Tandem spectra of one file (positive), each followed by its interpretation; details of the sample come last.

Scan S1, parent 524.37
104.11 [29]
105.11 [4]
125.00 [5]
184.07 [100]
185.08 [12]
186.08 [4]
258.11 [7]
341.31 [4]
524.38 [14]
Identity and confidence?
Ion formula C26H55NO7P+; adduct and structure open. A better scan would help confirm this. RT 6.9 min.

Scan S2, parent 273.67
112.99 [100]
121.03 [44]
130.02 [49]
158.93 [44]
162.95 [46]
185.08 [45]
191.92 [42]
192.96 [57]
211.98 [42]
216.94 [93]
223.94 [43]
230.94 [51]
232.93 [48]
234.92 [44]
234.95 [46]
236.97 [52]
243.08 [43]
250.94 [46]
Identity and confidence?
Likely inorganic or metal-containing ion. RT 6.6 min.

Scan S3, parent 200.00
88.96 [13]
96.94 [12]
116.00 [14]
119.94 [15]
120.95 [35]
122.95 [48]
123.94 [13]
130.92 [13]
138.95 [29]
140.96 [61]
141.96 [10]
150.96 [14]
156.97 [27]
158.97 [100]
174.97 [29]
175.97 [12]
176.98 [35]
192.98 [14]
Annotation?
Likely inorganic or metal-containing ion. RT 6.7 min.

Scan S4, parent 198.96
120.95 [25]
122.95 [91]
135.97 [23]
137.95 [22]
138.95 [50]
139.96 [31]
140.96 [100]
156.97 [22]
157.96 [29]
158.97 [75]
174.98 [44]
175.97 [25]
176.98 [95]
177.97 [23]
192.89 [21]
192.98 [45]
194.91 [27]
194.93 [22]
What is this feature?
Likely inorganic or metal-containing ion. RT 7.5 min.

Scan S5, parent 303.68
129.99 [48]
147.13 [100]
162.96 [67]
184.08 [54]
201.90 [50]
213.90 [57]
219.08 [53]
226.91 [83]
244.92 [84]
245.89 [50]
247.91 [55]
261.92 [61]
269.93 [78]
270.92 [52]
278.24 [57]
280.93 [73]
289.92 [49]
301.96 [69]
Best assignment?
Likely inorganic or metal-containing ion. RT 7.0 min.

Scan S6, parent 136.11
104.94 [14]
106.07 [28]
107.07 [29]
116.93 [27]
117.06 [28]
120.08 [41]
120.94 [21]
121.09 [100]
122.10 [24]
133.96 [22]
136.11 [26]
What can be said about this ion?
Ion formula C9H14N+; adduct and structure open. RT 6.8 min.

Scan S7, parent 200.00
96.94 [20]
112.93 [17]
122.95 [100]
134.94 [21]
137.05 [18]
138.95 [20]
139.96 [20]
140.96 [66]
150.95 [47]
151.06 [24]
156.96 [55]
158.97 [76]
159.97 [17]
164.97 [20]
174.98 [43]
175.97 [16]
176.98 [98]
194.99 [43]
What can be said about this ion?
Likely inorganic or metal-containing ion. RT 6.7 min.

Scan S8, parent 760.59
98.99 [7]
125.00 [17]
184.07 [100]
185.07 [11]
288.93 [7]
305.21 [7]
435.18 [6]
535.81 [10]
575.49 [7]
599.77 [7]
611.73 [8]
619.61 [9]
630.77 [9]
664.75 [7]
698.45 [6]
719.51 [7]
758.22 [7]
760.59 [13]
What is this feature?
Tentative composition C42H83NO8P+. The call may need more than this one scan. RT 7.4 min.

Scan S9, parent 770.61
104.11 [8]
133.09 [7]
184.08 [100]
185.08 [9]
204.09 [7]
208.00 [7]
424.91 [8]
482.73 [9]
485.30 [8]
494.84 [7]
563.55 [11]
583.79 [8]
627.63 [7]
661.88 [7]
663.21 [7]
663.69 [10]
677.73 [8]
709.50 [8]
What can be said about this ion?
Ion C44H85NO7P+, likely [M+H]+ of C44H84NO7P; structure open. Class: Glycerophospholipids. RT 7.2 min.

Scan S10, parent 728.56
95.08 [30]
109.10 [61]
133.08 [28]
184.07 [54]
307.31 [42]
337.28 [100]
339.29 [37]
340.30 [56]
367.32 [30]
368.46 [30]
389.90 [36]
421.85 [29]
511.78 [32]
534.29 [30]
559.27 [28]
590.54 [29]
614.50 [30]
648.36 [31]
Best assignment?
Tentative composition C41H79NO7P+. A better scan would help confirm this. RT 7.5 min.

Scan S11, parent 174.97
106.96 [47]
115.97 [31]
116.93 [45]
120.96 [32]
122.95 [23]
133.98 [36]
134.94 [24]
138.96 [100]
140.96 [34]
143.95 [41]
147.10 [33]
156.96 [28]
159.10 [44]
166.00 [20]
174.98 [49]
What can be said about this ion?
Likely inorganic or metal-containing ion. RT 6.7 min.

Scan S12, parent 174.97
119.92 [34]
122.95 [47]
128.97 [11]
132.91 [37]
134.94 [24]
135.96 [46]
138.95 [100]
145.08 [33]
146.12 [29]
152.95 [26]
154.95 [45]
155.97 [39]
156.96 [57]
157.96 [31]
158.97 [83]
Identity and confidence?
Likely inorganic or metal-containing ion. RT 6.6 min.

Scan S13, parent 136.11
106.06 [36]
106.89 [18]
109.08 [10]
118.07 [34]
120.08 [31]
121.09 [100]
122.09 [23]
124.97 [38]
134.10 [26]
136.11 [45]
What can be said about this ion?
Ion formula C9H14N+; adduct and structure open. A better scan would help confirm this. RT 7.4 min.

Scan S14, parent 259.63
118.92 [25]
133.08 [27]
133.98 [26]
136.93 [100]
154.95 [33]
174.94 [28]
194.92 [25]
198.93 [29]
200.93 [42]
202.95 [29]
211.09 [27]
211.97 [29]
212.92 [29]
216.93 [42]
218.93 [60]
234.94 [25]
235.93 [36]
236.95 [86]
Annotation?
Likely inorganic or metal-containing ion. RT 6.4 min.

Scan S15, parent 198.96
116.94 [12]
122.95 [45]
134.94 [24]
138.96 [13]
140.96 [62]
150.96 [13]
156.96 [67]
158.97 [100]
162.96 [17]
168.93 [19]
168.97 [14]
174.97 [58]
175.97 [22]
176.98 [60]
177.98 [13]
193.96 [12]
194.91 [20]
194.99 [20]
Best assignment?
Likely inorganic or metal-containing ion. RT 6.6 min.

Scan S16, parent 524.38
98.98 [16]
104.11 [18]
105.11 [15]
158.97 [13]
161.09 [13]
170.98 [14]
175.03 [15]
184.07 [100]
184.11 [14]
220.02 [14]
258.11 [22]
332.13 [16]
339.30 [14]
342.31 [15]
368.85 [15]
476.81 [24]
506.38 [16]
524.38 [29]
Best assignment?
Ion formula C26H55NO7P+; adduct and structure open. A better scan would help confirm this. RT 6.9 min.

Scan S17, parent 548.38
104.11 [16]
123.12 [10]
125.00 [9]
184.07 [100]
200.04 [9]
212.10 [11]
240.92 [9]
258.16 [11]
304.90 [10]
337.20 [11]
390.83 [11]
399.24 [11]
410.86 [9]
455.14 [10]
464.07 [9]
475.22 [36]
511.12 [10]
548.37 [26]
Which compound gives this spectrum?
A weak lead: LPC 20:2, C28H54NO7P, [M+H]+. A better scan would help confirm this. RT 6.6 min.

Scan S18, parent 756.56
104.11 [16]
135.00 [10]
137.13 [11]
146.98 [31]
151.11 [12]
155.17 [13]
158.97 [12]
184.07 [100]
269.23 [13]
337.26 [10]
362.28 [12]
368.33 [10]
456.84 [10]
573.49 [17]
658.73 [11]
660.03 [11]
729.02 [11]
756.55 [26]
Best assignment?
Tentative composition C42H79NO8P+. RT 7.5 min.

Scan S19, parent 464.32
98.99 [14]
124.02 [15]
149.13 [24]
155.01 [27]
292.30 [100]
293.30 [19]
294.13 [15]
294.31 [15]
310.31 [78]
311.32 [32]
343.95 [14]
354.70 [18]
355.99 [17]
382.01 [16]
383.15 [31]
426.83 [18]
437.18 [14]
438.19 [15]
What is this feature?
Tentative composition C23H47NO6P+. A better scan would help confirm this. RT 6.5 min.

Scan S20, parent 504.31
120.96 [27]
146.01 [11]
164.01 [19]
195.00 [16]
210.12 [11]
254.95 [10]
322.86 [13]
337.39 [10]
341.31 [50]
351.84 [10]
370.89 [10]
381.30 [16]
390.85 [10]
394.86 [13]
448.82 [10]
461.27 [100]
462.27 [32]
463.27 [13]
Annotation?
Tentative composition C23H48NNaO7P+. RT 6.8 min.

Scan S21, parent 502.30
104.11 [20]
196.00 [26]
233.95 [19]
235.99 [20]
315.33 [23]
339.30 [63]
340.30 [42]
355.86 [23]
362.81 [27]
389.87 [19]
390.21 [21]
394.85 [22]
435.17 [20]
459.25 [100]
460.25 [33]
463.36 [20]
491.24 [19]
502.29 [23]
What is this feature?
Ion formula C23H46NNaO7P+; adduct and structure open. A better scan would help confirm this. RT 6.4 min.

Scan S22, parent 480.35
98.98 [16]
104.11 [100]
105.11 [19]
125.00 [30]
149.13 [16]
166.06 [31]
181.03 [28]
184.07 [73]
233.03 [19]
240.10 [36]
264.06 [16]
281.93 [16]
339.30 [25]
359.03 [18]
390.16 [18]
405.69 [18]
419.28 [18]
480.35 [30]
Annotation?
Ion C24H51NO6P+, likely [M+H]+ of C24H50NO6P; structure open. RT 6.5 min.

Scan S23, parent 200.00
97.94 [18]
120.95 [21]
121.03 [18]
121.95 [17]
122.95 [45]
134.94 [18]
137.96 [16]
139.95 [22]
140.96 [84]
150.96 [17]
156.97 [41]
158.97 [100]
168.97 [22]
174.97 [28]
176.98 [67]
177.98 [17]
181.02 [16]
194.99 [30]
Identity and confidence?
Likely inorganic or metal-containing ion. RT 6.7 min.

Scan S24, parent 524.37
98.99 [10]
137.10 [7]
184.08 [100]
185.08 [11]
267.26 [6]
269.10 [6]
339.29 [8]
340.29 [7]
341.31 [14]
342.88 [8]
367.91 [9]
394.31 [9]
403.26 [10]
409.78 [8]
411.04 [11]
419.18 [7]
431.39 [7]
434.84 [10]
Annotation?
Tentative composition C26H55NO7P+. RT 6.8 min.

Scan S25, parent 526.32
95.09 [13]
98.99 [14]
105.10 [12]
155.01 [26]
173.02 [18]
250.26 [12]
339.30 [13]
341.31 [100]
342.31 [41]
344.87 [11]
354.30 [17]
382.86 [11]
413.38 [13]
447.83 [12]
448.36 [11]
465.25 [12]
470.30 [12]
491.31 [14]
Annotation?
Tentative composition C24H49NO9P+. RT 6.7 min.

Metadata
Organism: Homo sapiens
Instrument: maXis
This injection: extract: ethyl acetate then methanol; material: sputum; clinical group: cystic fibrosis; method: maXis qTOF, positive mode
Dataset: 4y longitudinal
